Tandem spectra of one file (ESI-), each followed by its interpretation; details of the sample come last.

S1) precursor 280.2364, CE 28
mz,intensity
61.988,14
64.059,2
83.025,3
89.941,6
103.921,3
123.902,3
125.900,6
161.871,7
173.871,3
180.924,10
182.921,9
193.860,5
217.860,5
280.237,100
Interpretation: Best ion formula, uncertain: C18H31O2-. The selected precursor is its M+1 isotope peak. RT 0.6 min.

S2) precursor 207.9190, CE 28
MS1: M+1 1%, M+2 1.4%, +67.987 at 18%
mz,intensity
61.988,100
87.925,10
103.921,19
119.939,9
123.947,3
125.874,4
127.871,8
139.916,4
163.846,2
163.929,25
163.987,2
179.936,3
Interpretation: Likely inorganic or metal-containing ion. RT 0.8 min.

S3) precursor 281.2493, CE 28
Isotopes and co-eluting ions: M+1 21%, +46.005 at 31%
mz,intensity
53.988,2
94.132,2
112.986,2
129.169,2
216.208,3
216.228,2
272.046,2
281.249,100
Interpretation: Best ion formula, uncertain: C18H33O2-. RT 0.7 min.

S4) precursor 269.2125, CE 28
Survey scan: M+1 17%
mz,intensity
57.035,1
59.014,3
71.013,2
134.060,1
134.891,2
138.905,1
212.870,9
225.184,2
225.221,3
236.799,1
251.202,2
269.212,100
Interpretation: Best ion formula, uncertain: C16H29O3-. RT 0.6 min.

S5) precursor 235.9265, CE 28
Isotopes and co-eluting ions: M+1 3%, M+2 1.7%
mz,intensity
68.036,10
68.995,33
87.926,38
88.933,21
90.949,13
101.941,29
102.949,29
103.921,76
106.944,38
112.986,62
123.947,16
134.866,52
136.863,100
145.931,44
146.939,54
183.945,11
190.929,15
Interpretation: Likely inorganic or metal-containing ion. RT 0.8 min.

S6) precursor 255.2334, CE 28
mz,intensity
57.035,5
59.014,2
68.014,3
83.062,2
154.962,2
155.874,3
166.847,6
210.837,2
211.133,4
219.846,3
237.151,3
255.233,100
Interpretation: Likely formula C16H32O2 ([M-H]-, ion C16H31O2-). The spectrum may be mixed. RT 0.7 min.

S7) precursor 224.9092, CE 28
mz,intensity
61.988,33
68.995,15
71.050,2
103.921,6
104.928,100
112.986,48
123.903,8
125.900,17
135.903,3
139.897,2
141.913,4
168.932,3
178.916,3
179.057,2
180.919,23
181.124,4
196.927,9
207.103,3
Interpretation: Likely inorganic or metal-containing ion. The spectrum may be mixed. RT 0.7 min.

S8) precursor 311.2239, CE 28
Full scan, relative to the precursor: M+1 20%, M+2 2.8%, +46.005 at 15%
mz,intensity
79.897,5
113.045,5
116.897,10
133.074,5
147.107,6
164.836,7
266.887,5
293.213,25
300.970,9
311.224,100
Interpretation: Best ion formula, uncertain: C18H31O4-. RT 0.7 min.

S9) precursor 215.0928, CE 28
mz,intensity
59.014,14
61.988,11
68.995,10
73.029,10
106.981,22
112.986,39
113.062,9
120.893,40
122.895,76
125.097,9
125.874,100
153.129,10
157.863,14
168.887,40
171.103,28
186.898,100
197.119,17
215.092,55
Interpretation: Best ion formula, uncertain: C10H15O5-. The call may need more than this one scan. The spectrum may be mixed. RT 0.7 min.

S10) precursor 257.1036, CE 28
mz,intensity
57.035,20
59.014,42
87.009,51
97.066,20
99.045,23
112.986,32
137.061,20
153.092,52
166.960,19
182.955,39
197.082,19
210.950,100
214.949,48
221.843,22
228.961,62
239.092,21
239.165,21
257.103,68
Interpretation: Best ion formula, uncertain: C12H17O6-. The call may need more than this one scan. The spectrum may be mixed. RT 0.7 min.

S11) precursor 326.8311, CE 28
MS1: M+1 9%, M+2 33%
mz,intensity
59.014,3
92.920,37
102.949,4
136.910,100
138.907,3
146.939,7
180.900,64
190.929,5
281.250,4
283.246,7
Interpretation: Likely inorganic or metal-containing ion. RT 0.8 min.

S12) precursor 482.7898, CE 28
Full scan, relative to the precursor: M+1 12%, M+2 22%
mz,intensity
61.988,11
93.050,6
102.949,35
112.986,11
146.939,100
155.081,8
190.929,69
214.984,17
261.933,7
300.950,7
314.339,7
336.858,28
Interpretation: Likely inorganic or metal-containing ion. RT 0.7 min.

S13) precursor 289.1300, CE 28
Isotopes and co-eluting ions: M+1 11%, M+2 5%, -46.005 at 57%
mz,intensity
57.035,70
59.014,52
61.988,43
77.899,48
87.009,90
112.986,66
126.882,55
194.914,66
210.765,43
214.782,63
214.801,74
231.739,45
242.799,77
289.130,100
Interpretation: Best ion formula, uncertain: C13H21O7-. A better scan would help confirm this. Some main peaks are unassigned, so the spectrum may be mixed. RT 0.7 min.

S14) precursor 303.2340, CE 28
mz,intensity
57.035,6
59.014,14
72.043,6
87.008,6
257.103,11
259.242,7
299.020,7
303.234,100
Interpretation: Best ion formula, uncertain: C20H31O2-. The spectrum may be mixed. RT 0.8 min.

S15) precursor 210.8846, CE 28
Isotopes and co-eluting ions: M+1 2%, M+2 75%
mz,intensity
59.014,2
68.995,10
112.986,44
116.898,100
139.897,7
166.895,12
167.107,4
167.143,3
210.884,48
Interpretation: Likely inorganic or metal-containing ion. RT 0.8 min.

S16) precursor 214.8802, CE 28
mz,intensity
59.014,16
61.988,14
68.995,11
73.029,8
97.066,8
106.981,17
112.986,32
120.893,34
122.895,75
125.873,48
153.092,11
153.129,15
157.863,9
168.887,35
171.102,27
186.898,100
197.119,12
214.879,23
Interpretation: Likely inorganic or metal-containing ion. A better scan would help confirm this. The spectrum may be mixed. RT 0.7 min.

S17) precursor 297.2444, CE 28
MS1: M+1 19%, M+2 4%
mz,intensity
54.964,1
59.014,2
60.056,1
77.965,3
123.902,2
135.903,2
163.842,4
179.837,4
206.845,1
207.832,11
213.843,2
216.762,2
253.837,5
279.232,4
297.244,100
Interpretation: Best ion formula, uncertain: C18H33O3-. RT 0.7 min.

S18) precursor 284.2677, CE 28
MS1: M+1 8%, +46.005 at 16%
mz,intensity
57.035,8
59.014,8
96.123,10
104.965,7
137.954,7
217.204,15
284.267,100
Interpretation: Best ion formula, uncertain: C18H35O2-. The selected precursor is its M+1 isotope peak. RT 0.6 min.

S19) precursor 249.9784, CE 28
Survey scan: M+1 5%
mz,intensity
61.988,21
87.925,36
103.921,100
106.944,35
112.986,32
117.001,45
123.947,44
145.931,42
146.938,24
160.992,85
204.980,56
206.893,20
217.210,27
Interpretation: Likely inorganic or metal-containing ion. RT 0.6 min.

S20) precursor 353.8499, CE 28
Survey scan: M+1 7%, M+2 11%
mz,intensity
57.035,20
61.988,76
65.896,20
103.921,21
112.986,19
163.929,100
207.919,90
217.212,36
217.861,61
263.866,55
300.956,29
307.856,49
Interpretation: Likely inorganic or metal-containing ion. RT 0.8 min.

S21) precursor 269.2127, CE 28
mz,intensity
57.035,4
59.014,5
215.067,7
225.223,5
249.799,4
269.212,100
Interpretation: Best ion formula, uncertain: C16H29O3-. The spectrum may be mixed. RT 0.7 min.
Annotated peaks: 57.035 C3H5O-; 59.014 C2H3O2-; 225.223 C15H29O- (CO2 lost); 269.212 C16H29O3- (precursor)

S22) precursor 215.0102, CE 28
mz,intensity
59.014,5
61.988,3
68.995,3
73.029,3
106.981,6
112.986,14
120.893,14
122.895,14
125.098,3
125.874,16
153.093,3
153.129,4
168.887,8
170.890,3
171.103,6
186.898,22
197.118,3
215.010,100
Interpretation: By mass alone: 59.014 C2H3O2-. The spectrum may be mixed. RT 0.6 min.

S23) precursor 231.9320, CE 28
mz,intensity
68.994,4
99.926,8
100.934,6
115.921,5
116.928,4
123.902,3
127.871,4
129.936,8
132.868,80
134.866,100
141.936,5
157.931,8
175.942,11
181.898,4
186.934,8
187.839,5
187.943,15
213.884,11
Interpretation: Likely inorganic or metal-containing ion. RT 0.7 min.

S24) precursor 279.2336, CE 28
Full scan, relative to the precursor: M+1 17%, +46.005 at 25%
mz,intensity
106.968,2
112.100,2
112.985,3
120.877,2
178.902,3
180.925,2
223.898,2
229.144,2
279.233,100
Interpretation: Best ion formula, uncertain: C18H31O2-. RT 0.7 min.

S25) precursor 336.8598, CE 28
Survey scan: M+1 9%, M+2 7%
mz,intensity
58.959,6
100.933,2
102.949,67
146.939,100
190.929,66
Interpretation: Likely inorganic or metal-containing ion. RT 0.7 min.

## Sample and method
Organism or sample type: Mus musculus
MS platform: Thermo Q Exactive HF hybrid Orbitrap
Sample: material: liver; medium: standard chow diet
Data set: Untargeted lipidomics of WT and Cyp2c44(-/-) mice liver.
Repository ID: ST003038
